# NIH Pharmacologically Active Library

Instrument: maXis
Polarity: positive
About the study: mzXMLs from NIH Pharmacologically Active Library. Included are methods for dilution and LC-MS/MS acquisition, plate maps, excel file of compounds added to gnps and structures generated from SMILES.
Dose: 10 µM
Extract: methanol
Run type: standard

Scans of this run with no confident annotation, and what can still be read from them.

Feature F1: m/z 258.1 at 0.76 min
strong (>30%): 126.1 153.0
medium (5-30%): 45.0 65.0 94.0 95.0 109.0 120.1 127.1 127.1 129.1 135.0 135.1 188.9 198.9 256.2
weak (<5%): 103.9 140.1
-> Tentatively 5-Methylcytidine, Cc1cn(C2OC(CO)C(O)C2O)c(=O)nc1N or a related isomer (C10H15N3O5, [M+H]+).

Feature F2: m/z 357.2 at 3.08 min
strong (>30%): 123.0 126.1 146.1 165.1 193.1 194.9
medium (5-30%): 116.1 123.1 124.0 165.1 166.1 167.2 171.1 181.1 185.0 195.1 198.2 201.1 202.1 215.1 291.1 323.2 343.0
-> Likely Fluanisone, COc1ccccc1N1CCN(CCCC(=O)c2ccc(F)cc2)CC1 (C21H25FN2O2, [M+H]+).

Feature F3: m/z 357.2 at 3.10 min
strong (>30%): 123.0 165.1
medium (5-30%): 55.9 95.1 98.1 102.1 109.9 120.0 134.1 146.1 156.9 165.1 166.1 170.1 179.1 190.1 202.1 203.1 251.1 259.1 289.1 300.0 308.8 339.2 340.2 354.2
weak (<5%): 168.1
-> [M+H]+ of C21H25FN2O2; best candidate, uncertain: Fluanisone, COc1ccccc1N1CCN(CCCC(=O)c2ccc(F)cc2)CC1. Likely class: Organooxygen compounds. (p = 0.61).
Candidates for C21H25FN2O2 [M+H]+, with the chance of each: Fluanisone, COc1ccccc1N1CCN(CCCC(=O)c2ccc(F)cc2)CC1: 61%; COc1ccccc1N1CCN(CCCC(=O)c2cccc(F)c2)CC1: 11%; not listed: 28%

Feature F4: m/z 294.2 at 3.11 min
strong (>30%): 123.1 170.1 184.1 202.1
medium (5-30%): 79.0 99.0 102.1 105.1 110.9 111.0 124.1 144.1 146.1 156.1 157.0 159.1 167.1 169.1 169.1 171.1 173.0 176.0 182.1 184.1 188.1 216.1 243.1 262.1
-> [M+H]+ of C18H19N3O; best candidate, uncertain: ondansetron, Cc1nccn1CC1CCc2c(c3ccccc3n2C)C1=O.

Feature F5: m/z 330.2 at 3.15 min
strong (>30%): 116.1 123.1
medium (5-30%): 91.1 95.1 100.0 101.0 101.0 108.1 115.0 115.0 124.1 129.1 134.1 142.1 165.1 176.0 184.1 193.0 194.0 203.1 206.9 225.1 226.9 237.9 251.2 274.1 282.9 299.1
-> Likely formula C17H31NO5 ([M+H]+, ion C17H32NO5+). A better scan would help confirm this. (p = 0.83)

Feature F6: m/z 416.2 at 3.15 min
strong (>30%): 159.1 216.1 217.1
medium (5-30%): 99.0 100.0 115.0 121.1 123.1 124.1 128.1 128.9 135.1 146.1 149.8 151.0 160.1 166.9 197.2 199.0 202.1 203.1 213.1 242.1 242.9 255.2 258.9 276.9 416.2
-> Ion formula C20H34NO8+; adduct and structure open. A better scan would help confirm this.

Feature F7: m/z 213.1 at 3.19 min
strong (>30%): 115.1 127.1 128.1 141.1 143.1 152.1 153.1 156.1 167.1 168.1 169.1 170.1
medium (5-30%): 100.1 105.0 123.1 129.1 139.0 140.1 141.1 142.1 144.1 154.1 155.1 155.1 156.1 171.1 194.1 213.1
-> Best structure, with high confidence: 1-(1-Naphthyl)piperazine, c1ccc2c(N3CCNCC3)cccc2c1 (C14H16N2, [M+H]+).

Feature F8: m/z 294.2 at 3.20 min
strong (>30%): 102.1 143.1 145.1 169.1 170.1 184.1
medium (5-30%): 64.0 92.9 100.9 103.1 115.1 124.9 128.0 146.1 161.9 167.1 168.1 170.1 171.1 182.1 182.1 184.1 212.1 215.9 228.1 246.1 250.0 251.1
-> [M+H]+ of C18H19N3O; best candidate, uncertain: ondansetron, Cc1nccn1CC1CCc2c(c3ccccc3n2C)C1=O.

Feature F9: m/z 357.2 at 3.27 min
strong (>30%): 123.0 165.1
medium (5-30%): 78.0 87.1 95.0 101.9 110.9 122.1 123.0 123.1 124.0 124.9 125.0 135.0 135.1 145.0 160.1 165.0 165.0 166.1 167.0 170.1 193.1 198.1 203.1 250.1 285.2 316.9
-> [M+H]+ of C21H25FN2O2; best candidate, uncertain: Fluanisone, COc1ccccc1N1CCN(CCCC(=O)c2ccc(F)cc2)CC1. Likely class: Organooxygen compounds. (p = 0.61).
Candidates for C21H25FN2O2 [M+H]+, with the chance of each: Fluanisone, COc1ccccc1N1CCN(CCCC(=O)c2ccc(F)cc2)CC1: 61%; not listed: 39%

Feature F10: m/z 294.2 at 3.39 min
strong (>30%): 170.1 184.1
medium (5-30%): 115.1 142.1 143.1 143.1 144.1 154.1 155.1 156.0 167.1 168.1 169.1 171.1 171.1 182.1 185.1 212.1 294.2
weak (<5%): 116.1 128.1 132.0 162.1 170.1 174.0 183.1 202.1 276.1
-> Likely ondansetron, Cc1nccn1CC1CCc2c(c3ccccc3n2C)C1=O (C18H19N3O, [M+H]+). Likely class: Indoles and derivatives. (p = 0.79).
Candidates for C18H19N3O [M+H]+, with the chance of each: ondansetron, Cc1nccn1CC1CCc2c(c3ccccc3n2C)C1=O: 79%; not listed: 21%

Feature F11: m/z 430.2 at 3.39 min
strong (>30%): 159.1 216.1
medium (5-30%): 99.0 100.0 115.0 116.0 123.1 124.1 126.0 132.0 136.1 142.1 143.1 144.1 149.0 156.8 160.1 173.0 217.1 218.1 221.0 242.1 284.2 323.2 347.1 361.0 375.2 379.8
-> Ion formula probably C21H36NO8+.

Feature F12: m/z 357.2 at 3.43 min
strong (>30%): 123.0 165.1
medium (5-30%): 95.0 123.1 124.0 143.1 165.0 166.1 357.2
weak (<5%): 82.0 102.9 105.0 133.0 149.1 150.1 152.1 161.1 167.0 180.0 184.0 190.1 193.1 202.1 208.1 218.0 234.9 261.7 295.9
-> Likely Fluanisone, COc1ccccc1N1CCN(CCCC(=O)c2ccc(F)cc2)CC1 (C21H25FN2O2, [M+H]+). (p = 0.79).
Candidates for C21H25FN2O2 [M+H]+, with the chance of each: Fluanisone, COc1ccccc1N1CCN(CCCC(=O)c2ccc(F)cc2)CC1: 79%; COc1ccccc1N1CCN(CCCC(=O)c2cccc(F)c2)CC1: 5%; not listed: 16%

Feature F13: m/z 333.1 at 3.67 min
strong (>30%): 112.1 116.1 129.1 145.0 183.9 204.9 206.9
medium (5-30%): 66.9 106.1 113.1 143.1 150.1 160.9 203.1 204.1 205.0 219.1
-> Likely CCN1CCCC1CNC(=O)c1c(O)c(Cl)cc(Cl)c1O (C14H18Cl2N2O3, [M+H]+).

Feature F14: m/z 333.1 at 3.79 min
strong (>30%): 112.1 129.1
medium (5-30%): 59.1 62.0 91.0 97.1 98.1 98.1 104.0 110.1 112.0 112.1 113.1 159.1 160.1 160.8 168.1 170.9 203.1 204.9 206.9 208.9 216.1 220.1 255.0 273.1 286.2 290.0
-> Likely CCN1CCCC1CNC(=O)c1c(O)c(Cl)cc(Cl)c1O (C14H18Cl2N2O3, [M+H]+). (p = 0.83).
Candidates for C14H18Cl2N2O3 [M+H]+, with the chance of each: CCN1CCCC1CNC(=O)c1c(O)c(Cl)cc(Cl)c1O: 83%; not listed: 17%

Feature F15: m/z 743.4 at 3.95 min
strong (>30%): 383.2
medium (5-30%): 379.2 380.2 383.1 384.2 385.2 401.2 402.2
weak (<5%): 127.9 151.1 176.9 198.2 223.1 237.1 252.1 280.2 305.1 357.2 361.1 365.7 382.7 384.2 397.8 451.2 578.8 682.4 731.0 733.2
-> Ion formula probably C42H56NaO10+. (p = 0.62)

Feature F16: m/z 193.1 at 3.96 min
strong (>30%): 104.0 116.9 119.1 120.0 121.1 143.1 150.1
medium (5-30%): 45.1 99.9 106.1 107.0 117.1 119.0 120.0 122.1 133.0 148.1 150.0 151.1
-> Likely Ortho-Methoxyphenylpiperazine, COc1ccccc1N1CCNCC1 (C11H16N2O, [M+H]+).

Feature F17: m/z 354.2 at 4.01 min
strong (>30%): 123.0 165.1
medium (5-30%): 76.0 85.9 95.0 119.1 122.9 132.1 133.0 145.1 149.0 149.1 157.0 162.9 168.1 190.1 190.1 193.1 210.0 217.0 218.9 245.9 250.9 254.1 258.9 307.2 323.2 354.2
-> Ion formula C22H28NO3+; adduct and structure open. A better scan would help confirm this.

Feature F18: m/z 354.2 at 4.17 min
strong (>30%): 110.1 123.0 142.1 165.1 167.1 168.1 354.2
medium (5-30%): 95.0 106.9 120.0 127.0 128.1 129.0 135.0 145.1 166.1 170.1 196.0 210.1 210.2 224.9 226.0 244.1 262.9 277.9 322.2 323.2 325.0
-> Ion formula C22H28NO3+; adduct and structure open.

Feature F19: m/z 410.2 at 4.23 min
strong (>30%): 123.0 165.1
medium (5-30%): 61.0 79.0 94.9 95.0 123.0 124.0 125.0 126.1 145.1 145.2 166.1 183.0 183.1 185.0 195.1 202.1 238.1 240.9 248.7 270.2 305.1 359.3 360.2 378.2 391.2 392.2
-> [M+H]+ of C22H23F4NO2; best candidate, uncertain: Trifluperidol, O=C(CCCN1CCC(O)(c2cccc(C(F)(F)F)c2)CC1)c1ccc(F)cc1.
